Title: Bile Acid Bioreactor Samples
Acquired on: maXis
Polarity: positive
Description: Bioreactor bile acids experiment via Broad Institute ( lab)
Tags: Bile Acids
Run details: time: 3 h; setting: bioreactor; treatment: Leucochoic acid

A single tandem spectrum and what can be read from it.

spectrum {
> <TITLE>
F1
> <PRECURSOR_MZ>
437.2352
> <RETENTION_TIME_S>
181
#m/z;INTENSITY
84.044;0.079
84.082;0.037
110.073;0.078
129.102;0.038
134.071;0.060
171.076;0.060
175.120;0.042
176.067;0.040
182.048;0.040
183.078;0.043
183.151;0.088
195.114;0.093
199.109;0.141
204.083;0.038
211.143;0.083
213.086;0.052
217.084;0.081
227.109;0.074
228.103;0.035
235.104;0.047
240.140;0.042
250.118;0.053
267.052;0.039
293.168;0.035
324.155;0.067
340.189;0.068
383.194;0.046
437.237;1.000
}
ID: By mass alone: 84.082 C5H10N+. Often a marker: 84.082 (lysine or pipecolate immonium); isomers are possible. No formula scored well. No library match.
